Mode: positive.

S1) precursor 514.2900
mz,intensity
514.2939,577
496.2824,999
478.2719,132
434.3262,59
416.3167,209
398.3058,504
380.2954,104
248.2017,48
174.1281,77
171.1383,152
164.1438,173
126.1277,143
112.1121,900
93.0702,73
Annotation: Fragments with one fitting formula: 174.1281 C12H16N+, 171.1383 C10H19O2+, 164.1438 C11H18N+, 126.1277 C8H16N+, 112.1121 C7H14N+, 93.0702 C7H9+. Observed at 9.2 min.

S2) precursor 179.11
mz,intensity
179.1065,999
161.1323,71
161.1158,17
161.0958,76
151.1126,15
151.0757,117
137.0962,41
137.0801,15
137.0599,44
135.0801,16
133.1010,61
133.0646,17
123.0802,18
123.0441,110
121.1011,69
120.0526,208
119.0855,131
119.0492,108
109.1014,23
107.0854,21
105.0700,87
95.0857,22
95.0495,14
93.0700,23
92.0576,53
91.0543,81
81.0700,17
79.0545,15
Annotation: No confident match or formula. Observed at 9.1 min.

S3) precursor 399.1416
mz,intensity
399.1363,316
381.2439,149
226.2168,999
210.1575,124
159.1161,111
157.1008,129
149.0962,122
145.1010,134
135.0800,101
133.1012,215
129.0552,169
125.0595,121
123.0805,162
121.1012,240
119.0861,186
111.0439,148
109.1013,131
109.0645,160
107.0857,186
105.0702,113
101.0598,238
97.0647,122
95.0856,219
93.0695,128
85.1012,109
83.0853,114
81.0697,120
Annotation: Fragments with one fitting formula: 157.1008 C12H13+, 149.0962 C10H13O+, 145.1010 C11H13+, 133.1012 C10H13+, 129.0552 C6H9O3+, 125.0595 C7H9O2+, 123.0805 C8H11O+, 121.1012 C9H13+, 119.0861 C9H11+, 111.0439 C6H7O2+, 109.1013 C8H13+, 107.0857 C8H11+, 105.0702 C8H9+, 101.0598 C5H9O2+, 97.0647 C6H9O+, 95.0856 C7H11+, 93.0695 C7H9+, 85.1012 C6H13+, 83.0853 C6H11+, 81.0697 C6H9+. Observed at 9.2 min.

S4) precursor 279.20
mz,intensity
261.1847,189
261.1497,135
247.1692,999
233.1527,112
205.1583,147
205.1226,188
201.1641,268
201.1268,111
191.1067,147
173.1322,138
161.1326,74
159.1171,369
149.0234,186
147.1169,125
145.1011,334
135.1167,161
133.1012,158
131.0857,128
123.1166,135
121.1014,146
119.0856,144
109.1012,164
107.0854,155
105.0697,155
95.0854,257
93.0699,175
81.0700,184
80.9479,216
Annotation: No confident match or formula. Observed at 9.2 min.

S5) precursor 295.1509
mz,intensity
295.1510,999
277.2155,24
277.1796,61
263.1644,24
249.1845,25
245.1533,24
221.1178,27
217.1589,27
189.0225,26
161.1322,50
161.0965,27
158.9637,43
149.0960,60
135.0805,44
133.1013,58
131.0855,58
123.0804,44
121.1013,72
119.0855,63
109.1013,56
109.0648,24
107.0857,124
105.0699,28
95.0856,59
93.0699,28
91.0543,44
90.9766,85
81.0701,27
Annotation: Fragments with one fitting formula: 133.1013 C10H13+, 131.0855 C10H11+, 123.0804 C8H11O+, 121.1013 C9H13+, 119.0855 C9H11+, 109.1013 C8H13+, 109.0648 C7H9O+, 107.0857 C8H11+, 105.0699 C8H9+, 95.0856 C7H11+, 93.0699 C7H9+, 91.0543 C7H7+, 81.0701 C6H9+. Commonly read as 91.0543 (benzyl or tropylium), though other structures fit. Observed at 9.2 min.

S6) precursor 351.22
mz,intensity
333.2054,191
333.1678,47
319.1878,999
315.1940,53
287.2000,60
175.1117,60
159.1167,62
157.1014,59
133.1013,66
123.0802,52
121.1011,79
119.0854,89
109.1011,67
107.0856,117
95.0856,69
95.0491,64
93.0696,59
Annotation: Fragments with one fitting formula: 159.1167 C12H15+, 157.1014 C12H13+, 133.1013 C10H13+, 123.0802 C8H11O+, 121.1011 C9H13+, 119.0854 C9H11+, 109.1011 C8H13+, 107.0856 C8H11+, 95.0856 C7H11+, 95.0491 C6H7O+, 93.0696 C7H9+. Observed at 9.2 min.

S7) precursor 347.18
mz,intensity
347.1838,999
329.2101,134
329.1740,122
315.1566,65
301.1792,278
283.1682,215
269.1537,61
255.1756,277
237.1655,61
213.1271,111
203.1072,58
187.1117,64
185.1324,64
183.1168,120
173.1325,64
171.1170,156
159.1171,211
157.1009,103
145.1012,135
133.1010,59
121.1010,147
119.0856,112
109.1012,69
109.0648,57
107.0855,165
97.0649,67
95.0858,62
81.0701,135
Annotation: Fragments with one fitting formula: 173.1325 C13H17+, 171.1170 C13H15+, 159.1171 C12H15+, 157.1009 C12H13+, 145.1012 C11H13+, 133.1010 C10H13+, 121.1010 C9H13+, 119.0856 C9H11+, 109.1012 C8H13+, 109.0648 C7H9O+, 107.0855 C8H11+, 97.0649 C6H9O+, 95.0858 C7H11+, 81.0701 C6H9+. Observed at 9.2 min.

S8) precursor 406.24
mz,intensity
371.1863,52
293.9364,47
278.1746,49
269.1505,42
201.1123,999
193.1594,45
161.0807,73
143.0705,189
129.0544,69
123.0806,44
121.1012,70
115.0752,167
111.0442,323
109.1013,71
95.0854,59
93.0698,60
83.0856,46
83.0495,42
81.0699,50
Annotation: Fragments with one fitting formula: 143.0705 C7H11O3+, 129.0544 C6H9O3+, 121.1012 C9H13+, 115.0752 C6H11O2+, 111.0442 C6H7O2+, 109.1013 C8H13+, 95.0854 C7H11+, 93.0698 C7H9+, 81.0699 C6H9+. Observed at 9.2 min.

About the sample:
Source given for the study: environmental samples
Mass spectrometer: Q Exactive
Study design: Non-targeted LC-MS/MS of dissolved organic matter extracted from coral reef seawater collected during a cruise across several reef sites. The design compares reef water samples from different sites, with system blanks as controls.
This injection: material: coral reef seawater dissolved organic matter; extract: PPL solid phase extraction; setting: coral reef
Data set: Coral Reef DOM - HRAMP
